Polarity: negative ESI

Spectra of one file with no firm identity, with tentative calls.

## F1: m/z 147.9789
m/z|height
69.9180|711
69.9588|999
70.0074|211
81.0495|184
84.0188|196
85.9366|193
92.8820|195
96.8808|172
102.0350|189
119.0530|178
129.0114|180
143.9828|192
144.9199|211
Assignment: Likely inorganic or metal-containing ion. Estimated probability 0.65.

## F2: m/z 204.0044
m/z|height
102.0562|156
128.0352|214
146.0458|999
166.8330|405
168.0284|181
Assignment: Losses from the precursor: HCl to 168.0284. Formula: undetermined. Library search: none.

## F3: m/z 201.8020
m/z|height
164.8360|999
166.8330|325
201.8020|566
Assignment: Likely inorganic or metal-containing ion. Estimated probability 0.65.

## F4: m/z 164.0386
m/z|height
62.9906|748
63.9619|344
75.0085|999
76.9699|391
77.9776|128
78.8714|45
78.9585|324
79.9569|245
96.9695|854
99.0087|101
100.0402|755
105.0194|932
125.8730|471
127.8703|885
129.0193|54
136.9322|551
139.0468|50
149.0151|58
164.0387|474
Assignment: Formula: undetermined. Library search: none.

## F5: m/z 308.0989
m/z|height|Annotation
69.8962|130|
87.0086|910|C3H3O3-
98.0608|129|C5H8NO-
102.0560|337|C4H8NO2-
128.0350|442|C5H6NO3-
146.0458|999|C5H8NO4-
170.0453|147|C7H8NO4-
200.0562|129|C8H10NO5-
Assignment: [M-H]- of C11H19NO9; best candidate, uncertain: N-acetylneuraminate, CC(=O)NC1C(O)CC(O)(C(=O)O)OC1C(O)C(O)CO. Likely class: Organooxygen compounds. Estimated probability 0.52.
Structure candidates for C11H19NO9 [M-H]-, most likely first: N-acetylneuraminate, CC(=O)NC1C(O)CC(O)(C(=O)O)OC1C(O)C(O)CO: 52% | Aceneuramic acid, CC(=O)NC(C(O)CC(=O)C(=O)O)C(O)C(O)C(O)CO: 15% | 3-acetyl-5-amino-4,6,7,8,9-pentahydroxy-2-oxononanoic acid, CC(=O)C(C(=O)C(=O)O)C(O)C(N)C(O)C(O)C(O)CO: 9% | NC(CCC(=O)O)C(=O)OC(C=O)C(O)C(O)C(O)CO: 6% | something else: 18%

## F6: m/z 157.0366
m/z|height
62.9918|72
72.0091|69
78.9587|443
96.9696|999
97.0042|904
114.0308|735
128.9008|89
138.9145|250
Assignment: Ion formula C4H5N4O3-; adduct and structure open. Much of the strong signal is not assigned to this ion.

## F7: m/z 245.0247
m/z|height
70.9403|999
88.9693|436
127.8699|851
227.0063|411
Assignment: Likely inorganic or metal-containing ion. Estimated probability 0.65.

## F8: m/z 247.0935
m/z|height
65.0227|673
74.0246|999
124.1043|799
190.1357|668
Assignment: Best ion formula, uncertain: C9H15N2O6-. Much of the strong signal is not assigned to this ion.

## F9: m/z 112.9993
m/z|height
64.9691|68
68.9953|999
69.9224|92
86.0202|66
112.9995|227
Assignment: C3HN2O3-; most likely C3H2N2O3 as [M-H]-. No structure assigned. Much of the strong signal is not assigned to this ion.

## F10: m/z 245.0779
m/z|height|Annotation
57.9558|124|
84.0088|999|C3H2NO2-
112.0403|374|C5H6NO2-
130.8771|138|
155.0461|584|C6H7N2O3-
Assignment: C9H13N2O6-; most likely C9H14N2O6 as [M-H]-. No structure assigned. Estimated probability 0.88.
Structure candidates for C9H14N2O6 [M-H]-, most likely first: 5,6-Dihydrouridine, O=C1CCN(C2OC(CO)C(O)C2O)C(=O)N1: 16% | O=C1CN(C2CC(O)C(CO)O2)C(=O)NC1O: 5% | something else: 79%

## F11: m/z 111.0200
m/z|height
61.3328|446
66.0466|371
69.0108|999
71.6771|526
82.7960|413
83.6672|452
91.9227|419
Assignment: C4H3N2O2-; most likely C4H4N2O2 as [M-H]-. No structure assigned. Much of the strong signal is not assigned to this ion.

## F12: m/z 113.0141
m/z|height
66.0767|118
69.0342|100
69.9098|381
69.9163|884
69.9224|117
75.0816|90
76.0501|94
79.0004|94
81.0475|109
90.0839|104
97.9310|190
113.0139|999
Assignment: Formula: undetermined. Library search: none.

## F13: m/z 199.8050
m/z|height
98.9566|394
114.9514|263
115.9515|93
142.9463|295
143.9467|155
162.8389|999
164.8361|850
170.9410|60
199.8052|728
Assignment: Likely inorganic or metal-containing ion. Estimated probability 0.80.

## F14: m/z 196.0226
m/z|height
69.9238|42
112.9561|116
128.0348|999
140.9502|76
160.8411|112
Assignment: Likely inorganic or metal-containing ion. Estimated probability 0.80.

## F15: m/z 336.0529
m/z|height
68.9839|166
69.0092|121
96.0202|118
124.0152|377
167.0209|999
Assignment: Formula: undetermined. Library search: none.

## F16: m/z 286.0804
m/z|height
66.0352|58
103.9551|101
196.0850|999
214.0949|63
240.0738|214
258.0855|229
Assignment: Losses from the precursor: CO to 258.0855, CH2O2 to 240.0738. Formula: undetermined. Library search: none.

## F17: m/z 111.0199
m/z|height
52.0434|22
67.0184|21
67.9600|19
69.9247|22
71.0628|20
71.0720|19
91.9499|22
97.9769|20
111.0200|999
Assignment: C4H3N2O2-; most likely C4H4N2O2 as [M-H]-. No structure assigned.

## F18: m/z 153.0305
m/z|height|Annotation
82.0297|999|C4H4NO-
110.0246|755|C5H4NO2-
112.9555|366|
130.9363|240|
Assignment: C6H5N2O3-; most likely C6H6N2O3 as [M-H]-. No structure assigned. Estimated probability 0.90.

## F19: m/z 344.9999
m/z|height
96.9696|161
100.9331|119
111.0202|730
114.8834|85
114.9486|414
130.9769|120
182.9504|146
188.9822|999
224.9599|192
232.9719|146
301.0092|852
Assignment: Likely inorganic or metal-containing ion. Estimated probability 0.80.
